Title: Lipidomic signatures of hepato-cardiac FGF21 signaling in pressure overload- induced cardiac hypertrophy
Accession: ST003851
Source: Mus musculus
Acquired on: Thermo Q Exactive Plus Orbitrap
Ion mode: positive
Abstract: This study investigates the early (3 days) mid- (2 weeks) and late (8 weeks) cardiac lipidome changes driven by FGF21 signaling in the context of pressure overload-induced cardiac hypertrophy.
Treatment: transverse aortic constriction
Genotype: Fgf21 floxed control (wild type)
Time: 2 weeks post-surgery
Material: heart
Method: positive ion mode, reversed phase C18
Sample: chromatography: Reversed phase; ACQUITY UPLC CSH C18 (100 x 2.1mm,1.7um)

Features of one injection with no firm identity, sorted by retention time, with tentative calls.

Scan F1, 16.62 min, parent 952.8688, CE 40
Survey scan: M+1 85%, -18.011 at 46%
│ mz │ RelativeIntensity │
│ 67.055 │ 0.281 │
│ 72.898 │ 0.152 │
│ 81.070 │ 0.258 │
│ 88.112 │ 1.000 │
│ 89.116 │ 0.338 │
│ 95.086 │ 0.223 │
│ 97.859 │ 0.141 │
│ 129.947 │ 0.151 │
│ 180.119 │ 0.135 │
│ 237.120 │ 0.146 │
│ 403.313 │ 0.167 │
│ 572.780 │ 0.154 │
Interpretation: Ion formula probably C62H114NO5+. Another ion of the same compound would help confirm this.
Peaks: 95.086 C7H11+ | 88.112 C5H14N+ | 81.070 C6H9+ | 67.055 C5H7+

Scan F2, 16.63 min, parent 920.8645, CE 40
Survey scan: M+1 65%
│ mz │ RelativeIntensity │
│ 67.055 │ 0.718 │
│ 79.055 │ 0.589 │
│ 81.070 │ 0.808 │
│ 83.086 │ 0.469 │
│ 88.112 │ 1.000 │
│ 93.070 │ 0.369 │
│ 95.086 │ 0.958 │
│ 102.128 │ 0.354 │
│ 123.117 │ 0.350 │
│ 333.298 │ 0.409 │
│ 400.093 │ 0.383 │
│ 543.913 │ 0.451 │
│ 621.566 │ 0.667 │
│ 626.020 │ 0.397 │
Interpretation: Ion formula probably C58H114NO6+.
Peaks: 123.117 C9H15+ | 95.086 C7H11+ | 93.070 C7H9+ | 83.086 C6H11+ | 81.070 C6H9+ | 79.055 C6H7+ | 67.055 C5H7+

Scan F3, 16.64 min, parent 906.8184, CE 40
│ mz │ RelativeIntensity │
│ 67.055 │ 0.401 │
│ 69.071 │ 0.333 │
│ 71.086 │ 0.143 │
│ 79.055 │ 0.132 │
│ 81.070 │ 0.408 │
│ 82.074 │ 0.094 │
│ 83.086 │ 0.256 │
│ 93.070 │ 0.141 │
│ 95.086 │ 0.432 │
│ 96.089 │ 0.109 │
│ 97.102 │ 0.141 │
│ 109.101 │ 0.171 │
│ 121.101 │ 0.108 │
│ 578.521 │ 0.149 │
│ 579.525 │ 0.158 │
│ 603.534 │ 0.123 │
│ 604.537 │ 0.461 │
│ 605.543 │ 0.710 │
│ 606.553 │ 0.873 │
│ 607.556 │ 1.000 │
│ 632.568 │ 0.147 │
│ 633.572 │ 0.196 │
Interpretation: Small ions: 121.101 C9H13+, 109.101 C8H13+, 97.102 C7H13+, 95.086 C7H11+, 93.070 C7H9+, 83.086 C6H11+, 81.070 C6H9+, 79.055 C6H7+, 71.086 C5H11+, 69.071 C5H9+, 67.055 C5H7+. The spectrum may be mixed.

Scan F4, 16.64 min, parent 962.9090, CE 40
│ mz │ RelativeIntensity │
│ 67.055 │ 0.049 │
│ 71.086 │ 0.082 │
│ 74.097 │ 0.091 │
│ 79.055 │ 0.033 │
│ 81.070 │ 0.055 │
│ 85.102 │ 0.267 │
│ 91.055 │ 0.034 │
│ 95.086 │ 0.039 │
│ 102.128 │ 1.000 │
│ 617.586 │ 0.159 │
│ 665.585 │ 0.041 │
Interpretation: Ion formula C61H120NO6+; adduct and structure open. Likely class: Glycerolipids. A better scan would help confirm this. The spectrum may be mixed.
Peaks: 617.586 C41H77O3+ | 85.102 C6H13+ | 81.070 C6H9+ | 71.086 C5H11+ | 67.055 C5H7+

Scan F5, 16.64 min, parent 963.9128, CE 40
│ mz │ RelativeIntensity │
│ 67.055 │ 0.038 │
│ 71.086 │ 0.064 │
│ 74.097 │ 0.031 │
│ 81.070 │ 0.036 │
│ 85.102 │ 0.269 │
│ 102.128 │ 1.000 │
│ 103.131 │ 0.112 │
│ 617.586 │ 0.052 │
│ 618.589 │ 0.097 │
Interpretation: Ion formula C61H120NO6+; adduct and structure open. Likely class: Glycerolipids. The selected precursor is its M+1 isotope peak. The spectrum may be mixed.

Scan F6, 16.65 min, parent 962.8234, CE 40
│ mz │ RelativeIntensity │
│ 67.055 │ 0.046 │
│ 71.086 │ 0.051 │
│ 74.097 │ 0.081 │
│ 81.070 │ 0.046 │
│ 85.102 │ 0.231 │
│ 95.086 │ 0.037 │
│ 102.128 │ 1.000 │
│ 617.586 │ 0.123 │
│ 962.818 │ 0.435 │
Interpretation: Small ions: 102.128 C6H16N+, 85.102 C6H13+, 74.097 C4H12N+, 71.086 C5H11+. The spectrum may be mixed.

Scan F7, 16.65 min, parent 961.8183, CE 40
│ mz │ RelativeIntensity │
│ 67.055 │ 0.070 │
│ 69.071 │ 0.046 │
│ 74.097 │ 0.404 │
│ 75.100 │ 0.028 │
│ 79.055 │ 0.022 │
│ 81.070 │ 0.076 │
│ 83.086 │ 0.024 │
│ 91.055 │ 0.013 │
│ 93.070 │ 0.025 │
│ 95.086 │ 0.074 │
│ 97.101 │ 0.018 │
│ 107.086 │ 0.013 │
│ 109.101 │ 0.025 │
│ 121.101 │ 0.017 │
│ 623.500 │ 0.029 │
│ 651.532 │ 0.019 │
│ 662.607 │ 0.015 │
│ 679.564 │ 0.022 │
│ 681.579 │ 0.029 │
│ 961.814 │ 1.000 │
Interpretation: Small ions: 109.101 C8H13+, 95.086 C7H11+, 93.070 C7H9+, 83.086 C6H11+, 81.070 C6H9+, 79.055 C6H7+, 74.097 C4H12N+, 69.071 C5H9+, 67.055 C5H7+.

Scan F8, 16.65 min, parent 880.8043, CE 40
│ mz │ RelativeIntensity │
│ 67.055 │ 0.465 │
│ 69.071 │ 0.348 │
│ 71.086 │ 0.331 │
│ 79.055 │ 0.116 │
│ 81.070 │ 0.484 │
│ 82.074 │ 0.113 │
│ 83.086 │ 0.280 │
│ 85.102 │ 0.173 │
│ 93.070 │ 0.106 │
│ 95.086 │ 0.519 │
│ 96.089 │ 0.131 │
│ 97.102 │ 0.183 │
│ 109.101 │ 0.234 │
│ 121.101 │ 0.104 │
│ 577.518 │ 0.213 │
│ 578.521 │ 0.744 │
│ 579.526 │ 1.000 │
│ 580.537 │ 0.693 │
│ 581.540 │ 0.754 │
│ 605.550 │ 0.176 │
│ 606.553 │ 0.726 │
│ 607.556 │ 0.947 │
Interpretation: Small ions: 121.101 C9H13+, 109.101 C8H13+, 97.102 C7H13+, 95.086 C7H11+, 93.070 C7H9+, 85.102 C6H13+, 83.086 C6H11+, 81.070 C6H9+, 79.055 C6H7+, 71.086 C5H11+, 69.071 C5H9+, 67.055 C5H7+. The spectrum may be mixed.

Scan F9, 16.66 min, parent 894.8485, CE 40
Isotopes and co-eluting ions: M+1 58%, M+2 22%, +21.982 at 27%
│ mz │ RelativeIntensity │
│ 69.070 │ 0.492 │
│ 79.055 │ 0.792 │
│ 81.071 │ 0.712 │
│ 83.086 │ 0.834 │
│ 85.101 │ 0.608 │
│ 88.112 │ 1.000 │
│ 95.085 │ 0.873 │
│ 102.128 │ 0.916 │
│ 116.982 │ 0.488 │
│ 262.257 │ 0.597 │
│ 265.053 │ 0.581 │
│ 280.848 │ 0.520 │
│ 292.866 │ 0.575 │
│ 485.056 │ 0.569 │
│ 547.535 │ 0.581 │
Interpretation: Ion formula probably C56H112NO6+. Likely class: Glycerolipids.
Peaks: 116.982 C3HO5+ | 95.085 C7H11+ | 85.101 C6H13+ | 83.086 C6H11+ | 81.071 C6H9+ | 79.055 C6H7+ | 69.070 C5H9+

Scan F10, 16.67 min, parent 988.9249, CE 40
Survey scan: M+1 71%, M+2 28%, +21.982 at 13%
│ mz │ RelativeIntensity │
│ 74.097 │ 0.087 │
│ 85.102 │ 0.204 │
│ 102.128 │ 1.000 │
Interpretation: Ion formula probably C63H122NO6+.
Peaks: 85.102 C6H13+

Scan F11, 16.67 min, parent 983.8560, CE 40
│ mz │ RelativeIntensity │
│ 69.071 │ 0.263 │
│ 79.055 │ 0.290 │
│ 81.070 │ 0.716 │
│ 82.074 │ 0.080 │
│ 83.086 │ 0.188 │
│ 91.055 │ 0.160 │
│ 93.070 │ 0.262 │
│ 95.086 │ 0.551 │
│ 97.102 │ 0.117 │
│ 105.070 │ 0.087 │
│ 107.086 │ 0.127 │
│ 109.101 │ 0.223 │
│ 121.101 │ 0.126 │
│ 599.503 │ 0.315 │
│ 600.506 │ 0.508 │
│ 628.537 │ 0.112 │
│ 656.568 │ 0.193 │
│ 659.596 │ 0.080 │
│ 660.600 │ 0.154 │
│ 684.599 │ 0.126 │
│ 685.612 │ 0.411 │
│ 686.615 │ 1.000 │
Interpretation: Small ions: 121.101 C9H13+, 109.101 C8H13+, 107.086 C8H11+, 105.070 C8H9+, 97.102 C7H13+, 95.086 C7H11+, 93.070 C7H9+, 91.055 C7H7+, 83.086 C6H11+, 81.070 C6H9+, 79.055 C6H7+, 69.071 C5H9+. The spectrum may be mixed.

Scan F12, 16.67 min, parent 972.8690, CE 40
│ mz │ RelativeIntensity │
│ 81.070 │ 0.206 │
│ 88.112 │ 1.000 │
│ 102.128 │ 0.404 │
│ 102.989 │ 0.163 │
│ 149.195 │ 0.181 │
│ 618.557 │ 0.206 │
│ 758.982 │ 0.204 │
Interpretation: Small ions: 102.128 C6H16N+, 88.112 C5H14N+, 81.070 C6H9+. The spectrum may be mixed.

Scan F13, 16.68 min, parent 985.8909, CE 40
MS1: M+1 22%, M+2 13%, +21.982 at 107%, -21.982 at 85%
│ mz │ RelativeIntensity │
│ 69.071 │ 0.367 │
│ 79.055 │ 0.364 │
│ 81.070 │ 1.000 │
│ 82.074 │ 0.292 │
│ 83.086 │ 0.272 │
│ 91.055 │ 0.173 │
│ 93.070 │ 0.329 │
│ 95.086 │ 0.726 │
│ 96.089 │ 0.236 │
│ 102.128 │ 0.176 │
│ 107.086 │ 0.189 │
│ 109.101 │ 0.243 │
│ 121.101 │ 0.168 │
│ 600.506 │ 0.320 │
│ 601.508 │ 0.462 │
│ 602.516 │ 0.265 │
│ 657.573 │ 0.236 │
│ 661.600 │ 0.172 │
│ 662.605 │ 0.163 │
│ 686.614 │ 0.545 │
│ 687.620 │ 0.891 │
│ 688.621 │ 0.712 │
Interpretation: Ion formula probably C62H117N2O6+. Another ion of the same compound would help confirm this.
Peaks: 687.620 C44H81NO4+• | 686.614 C44H80NO4+ | 661.600 C42H79NO4+• | 657.573 C42H75NO4+• | 602.516 C38H68NO4+ | 601.508 C38H67NO4+• | 121.101 C9H13+ | 109.101 C8H13+ | 107.086 C8H11+ | 102.128 C6H16N+ | 95.086 C7H11+ | 93.070 C7H9+ | 91.055 C7H7+ | 83.086 C6H11+ | 81.070 C6H9+ | 79.055 C6H7+ | 69.071 C5H9+

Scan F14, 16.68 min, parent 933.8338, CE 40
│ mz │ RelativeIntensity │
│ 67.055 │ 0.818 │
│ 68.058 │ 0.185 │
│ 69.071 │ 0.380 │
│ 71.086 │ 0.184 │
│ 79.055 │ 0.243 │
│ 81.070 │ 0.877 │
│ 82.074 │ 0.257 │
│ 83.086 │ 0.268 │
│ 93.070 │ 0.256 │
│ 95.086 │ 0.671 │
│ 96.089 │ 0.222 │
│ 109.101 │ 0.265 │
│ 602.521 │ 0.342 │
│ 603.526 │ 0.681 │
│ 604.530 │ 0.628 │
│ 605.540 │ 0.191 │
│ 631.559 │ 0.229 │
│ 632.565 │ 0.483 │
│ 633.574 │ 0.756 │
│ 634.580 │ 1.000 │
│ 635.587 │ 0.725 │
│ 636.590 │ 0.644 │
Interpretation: Small ions: 109.101 C8H13+, 95.086 C7H11+, 93.070 C7H9+, 83.086 C6H11+, 81.070 C6H9+, 79.055 C6H7+, 71.086 C5H11+, 69.071 C5H9+, 67.055 C5H7+. The spectrum may be mixed.

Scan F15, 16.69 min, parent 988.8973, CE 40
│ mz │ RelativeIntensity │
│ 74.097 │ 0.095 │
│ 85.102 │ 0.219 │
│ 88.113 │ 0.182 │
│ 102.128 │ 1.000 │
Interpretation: Small ions: 102.128 C6H16N+, 88.113 C5H14N+, 85.102 C6H13+, 74.097 C4H12N+. The spectrum may be mixed.

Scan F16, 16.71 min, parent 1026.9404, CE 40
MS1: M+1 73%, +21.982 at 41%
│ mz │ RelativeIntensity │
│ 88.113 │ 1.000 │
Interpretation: Ion formula probably C66H124NO6+.

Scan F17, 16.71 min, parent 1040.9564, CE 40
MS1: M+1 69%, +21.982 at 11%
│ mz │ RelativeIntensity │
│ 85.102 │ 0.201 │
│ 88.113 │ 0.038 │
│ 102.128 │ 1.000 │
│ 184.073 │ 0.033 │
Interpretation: Ion formula probably C67H126NO6+.
Peaks: 85.102 C6H13+

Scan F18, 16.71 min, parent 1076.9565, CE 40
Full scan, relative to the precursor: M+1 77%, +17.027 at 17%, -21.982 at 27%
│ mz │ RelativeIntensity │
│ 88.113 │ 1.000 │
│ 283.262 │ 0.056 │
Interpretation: Ion formula probably C68H127NNaO6+. Another ion of the same compound would help confirm this.
Peaks: 88.113 C5H14N+

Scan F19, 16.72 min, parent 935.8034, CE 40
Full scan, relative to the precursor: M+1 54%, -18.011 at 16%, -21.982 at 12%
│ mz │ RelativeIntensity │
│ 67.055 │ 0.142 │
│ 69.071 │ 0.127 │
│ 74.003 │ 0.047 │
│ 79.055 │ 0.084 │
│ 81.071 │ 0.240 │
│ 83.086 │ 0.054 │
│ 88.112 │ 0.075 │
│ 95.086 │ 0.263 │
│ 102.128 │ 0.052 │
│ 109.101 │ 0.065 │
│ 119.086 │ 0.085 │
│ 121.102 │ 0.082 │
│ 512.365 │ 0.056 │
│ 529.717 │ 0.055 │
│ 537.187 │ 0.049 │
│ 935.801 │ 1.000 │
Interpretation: Ion formula probably C59H108NaO6+.
Peaks: 935.801 C59H108NaO6+ (precursor) | 121.102 C9H13+ | 119.086 C9H11+ | 109.101 C8H13+ | 95.086 C7H11+ | 83.086 C6H11+ | 81.071 C6H9+ | 79.055 C6H7+ | 69.071 C5H9+ | 67.055 C5H7+

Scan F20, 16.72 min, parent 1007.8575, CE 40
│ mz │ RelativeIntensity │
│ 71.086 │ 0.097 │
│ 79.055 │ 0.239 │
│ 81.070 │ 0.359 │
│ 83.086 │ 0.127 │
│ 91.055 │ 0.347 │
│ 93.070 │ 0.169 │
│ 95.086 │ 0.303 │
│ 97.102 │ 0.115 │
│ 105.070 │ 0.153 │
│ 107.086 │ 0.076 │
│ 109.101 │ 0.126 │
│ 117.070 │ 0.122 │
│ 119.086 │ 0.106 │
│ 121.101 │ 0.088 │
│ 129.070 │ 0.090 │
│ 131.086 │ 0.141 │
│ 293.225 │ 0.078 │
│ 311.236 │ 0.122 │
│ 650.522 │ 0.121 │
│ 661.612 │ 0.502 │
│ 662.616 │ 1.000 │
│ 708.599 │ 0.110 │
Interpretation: Small ions: 131.086 C10H11+, 129.070 C10H9+, 121.101 C9H13+, 119.086 C9H11+, 117.070 C9H9+, 109.101 C8H13+, 107.086 C8H11+, 105.070 C8H9+, 97.102 C7H13+, 95.086 C7H11+, 93.070 C7H9+, 91.055 C7H7+, 83.086 C6H11+, 81.070 C6H9+, 79.055 C6H7+, 71.086 C5H11+. The spectrum may be mixed.

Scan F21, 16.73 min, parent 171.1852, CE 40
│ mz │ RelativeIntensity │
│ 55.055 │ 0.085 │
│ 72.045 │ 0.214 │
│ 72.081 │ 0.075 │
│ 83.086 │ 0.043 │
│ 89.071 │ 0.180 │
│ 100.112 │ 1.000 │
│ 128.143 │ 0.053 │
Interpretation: Ion C10H23N2+, likely [M+H]+ of C10H22N2; structure open. The spectrum may be mixed.
Peaks: 128.143 C8H18N+ | 100.112 C6H14N+ | 83.086 C6H11+ | 72.081 C4H10N+ | 55.055 C4H7+

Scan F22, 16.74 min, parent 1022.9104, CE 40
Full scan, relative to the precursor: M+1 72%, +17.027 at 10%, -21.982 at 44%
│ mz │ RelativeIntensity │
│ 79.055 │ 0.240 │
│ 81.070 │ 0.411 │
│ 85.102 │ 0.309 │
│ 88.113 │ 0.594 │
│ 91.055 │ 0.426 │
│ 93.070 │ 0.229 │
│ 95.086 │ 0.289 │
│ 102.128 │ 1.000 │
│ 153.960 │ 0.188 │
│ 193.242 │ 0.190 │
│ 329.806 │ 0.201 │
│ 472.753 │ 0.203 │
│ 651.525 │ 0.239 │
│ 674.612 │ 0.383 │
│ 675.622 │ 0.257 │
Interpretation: Ion formula probably C66H120NO6+.
Peaks: 675.622 C43H81NO4+• | 674.612 C43H80NO4+ | 651.525 C42H69NO4+• | 95.086 C7H11+ | 93.070 C7H9+ | 91.055 C7H7+ | 85.102 C6H13+ | 81.070 C6H9+ | 79.055 C6H7+
